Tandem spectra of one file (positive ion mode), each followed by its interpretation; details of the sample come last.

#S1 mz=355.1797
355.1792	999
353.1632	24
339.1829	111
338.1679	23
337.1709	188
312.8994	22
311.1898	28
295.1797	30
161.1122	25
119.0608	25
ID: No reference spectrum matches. Formula: undetermined. Losses from the precursor: CO2 to 311.1898. Small ions: 119.0608 C7H7N2+. It comes off at 1.6 min.

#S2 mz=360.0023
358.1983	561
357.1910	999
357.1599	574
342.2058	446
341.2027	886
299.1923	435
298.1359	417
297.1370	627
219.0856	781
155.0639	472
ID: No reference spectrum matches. Formula: undetermined. It comes off at 3.4 min.

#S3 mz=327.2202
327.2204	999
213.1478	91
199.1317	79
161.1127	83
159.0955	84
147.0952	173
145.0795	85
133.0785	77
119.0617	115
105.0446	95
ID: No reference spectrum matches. Formula: undetermined. Small ions: 105.0446 C6H5N2+. It comes off at 5.0 min.

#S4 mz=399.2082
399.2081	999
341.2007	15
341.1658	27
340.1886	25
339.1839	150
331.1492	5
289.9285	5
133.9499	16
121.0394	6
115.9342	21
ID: Tentative composition C26H27N2O2+. This scan alone may not settle the call. It comes off at 1.6 min.

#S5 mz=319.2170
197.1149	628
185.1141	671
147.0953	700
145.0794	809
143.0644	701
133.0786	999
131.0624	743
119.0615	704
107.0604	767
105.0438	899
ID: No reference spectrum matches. Formula: undetermined. Small ions: 107.0604 C6H7N2+. It comes off at 4.9 min.

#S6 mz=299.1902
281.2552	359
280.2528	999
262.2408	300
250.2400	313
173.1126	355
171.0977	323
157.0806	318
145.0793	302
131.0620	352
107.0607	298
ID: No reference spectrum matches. Formula: undetermined. Small ions: 107.0607 C6H7N2+. It comes off at 4.7 min.

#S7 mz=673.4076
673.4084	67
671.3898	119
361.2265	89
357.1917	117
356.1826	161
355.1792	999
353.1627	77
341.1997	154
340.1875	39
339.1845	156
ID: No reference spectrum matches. Ranked ion formulas (unconfirmed): C37H57N2O9+ (score 0.20, explains 90%). It comes off at 4.8 min.

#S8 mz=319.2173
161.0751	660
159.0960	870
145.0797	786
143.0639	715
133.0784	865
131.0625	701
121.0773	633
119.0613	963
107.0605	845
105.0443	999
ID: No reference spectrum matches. Formula: undetermined. Small ions: 107.0605 C6H7N2+, 105.0443 C6H5N2+. It comes off at 4.8 min.

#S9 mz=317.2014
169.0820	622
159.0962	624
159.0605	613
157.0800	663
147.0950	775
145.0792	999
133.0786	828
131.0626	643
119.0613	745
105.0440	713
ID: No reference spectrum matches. Formula: undetermined. It comes off at 4.1 min.

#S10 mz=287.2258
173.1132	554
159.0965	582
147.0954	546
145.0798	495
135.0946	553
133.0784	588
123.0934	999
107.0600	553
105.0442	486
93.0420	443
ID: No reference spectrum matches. Formula: undetermined. It comes off at 5.1 min.

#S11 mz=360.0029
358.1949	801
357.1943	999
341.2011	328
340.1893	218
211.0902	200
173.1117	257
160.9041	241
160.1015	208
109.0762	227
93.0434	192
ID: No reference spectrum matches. Formula: undetermined. Small ions: 109.0762 C6H9N2+. It comes off at 3.0 min.

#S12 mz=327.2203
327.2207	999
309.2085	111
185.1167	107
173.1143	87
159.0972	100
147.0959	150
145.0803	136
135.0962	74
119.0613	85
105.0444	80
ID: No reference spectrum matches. Formula: undetermined. Losses from the precursor: H2O to 309.2085. Small ions: 105.0444 C6H5N2+. It comes off at 5.1 min.

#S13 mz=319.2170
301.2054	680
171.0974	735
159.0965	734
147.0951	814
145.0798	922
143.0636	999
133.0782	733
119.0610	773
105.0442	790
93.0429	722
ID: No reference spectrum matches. Formula: undetermined. Losses from the precursor: H2O to 301.2054. Small ions: 105.0442 C6H5N2+. It comes off at 4.8 min.

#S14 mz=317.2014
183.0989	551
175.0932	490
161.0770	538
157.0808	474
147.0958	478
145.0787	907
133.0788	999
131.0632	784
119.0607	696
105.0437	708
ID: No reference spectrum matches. Formula: undetermined. Small ions: 119.0607 C7H7N2+. It comes off at 3.6 min.

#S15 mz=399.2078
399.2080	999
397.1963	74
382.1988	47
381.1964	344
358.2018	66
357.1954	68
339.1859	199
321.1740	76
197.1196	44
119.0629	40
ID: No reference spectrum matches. Formula: undetermined. Losses from the precursor: H2O to 381.1964, C2H2O to 357.1954, C2H4O2 to 339.1859. It comes off at 3.8 min.

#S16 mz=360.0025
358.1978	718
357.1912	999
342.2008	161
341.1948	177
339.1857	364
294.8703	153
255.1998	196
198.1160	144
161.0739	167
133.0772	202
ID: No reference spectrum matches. Formula: undetermined. It comes off at 3.2 min.

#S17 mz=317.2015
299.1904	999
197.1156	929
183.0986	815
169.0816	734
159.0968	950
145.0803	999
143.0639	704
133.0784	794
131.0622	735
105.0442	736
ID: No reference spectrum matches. Formula: undetermined. Losses from the precursor: H2O to 299.1904. Small ions: 105.0442 C6H5N2+. It comes off at 4.1 min.

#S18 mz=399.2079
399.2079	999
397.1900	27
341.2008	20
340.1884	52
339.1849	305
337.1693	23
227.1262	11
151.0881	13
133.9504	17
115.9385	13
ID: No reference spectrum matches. Ranked ion formulas (unconfirmed): C22H33NaO3P+ (score 0.11, explains 51%). Losses from the precursor: C2H4O2 to 339.1849. It comes off at 3.7 min.

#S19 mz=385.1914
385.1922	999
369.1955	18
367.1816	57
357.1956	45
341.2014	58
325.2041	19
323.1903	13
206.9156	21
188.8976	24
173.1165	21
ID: Tentative composition C25H25N2O2+. This scan alone may not settle the call. It comes off at 3.4 min.

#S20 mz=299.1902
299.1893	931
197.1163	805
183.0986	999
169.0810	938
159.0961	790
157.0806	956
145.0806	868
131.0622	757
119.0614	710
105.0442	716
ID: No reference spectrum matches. Formula: undetermined. It comes off at 4.4 min.

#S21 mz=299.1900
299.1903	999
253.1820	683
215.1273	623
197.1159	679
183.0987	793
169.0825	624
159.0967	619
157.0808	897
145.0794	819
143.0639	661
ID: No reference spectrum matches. Formula: undetermined. It comes off at 4.4 min.

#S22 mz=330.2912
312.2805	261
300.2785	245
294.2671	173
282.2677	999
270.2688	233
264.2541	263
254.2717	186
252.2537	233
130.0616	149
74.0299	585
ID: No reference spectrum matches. Formula: undetermined. Losses from the precursor: H2O to 312.2805, C2H4O2 to 270.2688. It comes off at 5.2 min.

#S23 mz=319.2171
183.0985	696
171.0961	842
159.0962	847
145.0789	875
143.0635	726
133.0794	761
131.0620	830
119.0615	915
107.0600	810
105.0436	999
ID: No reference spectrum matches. Formula: undetermined. Small ions: 107.0600 C6H7N2+. It comes off at 4.9 min.

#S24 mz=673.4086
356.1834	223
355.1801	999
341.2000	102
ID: Tentative composition C40H58NaO7+. Another ion of the same compound would help confirm this. Some main peaks are unassigned, so the spectrum may be mixed. It comes off at 4.7 min.

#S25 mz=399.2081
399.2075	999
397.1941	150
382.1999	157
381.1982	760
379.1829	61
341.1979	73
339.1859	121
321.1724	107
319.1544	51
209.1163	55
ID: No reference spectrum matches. Ranked ion formulas (unconfirmed): C23H28FN2O3+ (score 0.11, explains 56%). Losses from the precursor: C2H4O2 to 339.1859. It comes off at 3.8 min.

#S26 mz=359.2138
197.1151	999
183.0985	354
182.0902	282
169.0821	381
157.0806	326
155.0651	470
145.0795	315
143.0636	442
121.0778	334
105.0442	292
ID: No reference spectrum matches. Formula: undetermined. Small ions: 105.0442 C6H5N2+. It comes off at 3.9 min.

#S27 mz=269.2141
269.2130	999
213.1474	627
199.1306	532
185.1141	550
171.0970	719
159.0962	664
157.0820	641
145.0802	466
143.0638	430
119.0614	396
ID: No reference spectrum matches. Formula: undetermined. It comes off at 5.1 min.

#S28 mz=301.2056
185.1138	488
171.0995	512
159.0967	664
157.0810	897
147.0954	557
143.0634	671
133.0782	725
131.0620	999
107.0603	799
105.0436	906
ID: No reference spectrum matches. Formula: undetermined. It comes off at 4.9 min.

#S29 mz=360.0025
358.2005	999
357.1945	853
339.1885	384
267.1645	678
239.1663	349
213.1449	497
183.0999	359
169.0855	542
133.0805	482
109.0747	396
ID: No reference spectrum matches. Formula: undetermined. It comes off at 3.6 min.

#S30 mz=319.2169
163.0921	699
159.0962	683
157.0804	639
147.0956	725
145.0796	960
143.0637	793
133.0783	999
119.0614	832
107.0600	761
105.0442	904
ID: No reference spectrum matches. Formula: undetermined. Small ions: 107.0600 C6H7N2+, 105.0442 C6H5N2+. It comes off at 4.8 min.

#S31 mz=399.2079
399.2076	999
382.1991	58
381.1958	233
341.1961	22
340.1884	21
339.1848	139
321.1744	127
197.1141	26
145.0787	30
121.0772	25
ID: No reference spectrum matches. Ranked ion formulas (unconfirmed): C22H33NaO3P+ (score 0.10, explains 56%). Losses from the precursor: H2O to 381.1958. It comes off at 3.9 min.

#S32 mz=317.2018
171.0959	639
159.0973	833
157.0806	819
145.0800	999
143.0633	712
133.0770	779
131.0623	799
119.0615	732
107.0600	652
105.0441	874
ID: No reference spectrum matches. Formula: undetermined. Small ions: 107.0600 C6H7N2+. It comes off at 4.2 min.

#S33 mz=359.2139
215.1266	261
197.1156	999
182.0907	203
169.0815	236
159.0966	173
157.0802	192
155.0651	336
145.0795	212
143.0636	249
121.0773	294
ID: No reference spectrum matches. Formula: undetermined. It comes off at 3.9 min.

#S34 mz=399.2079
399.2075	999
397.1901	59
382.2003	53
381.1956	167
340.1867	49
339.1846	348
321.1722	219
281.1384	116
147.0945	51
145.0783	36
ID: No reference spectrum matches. Formula: undetermined. Losses from the precursor: H2O to 381.1956. It comes off at 3.9 min.

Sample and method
Sample origin: Sarcophyton glaucum
Mass spectrometer: maXis
This injection: genotype: clade F; method: C18 reverse phase, ESI positive, maXis; latitude and longitude as deposited: 7.18 N, 134.36 E; material: soft coral tissue, dried; extract: dichloromethane-methanol (1:1)
Project: Sarcophyton coral samples from Palau
Tags: coral
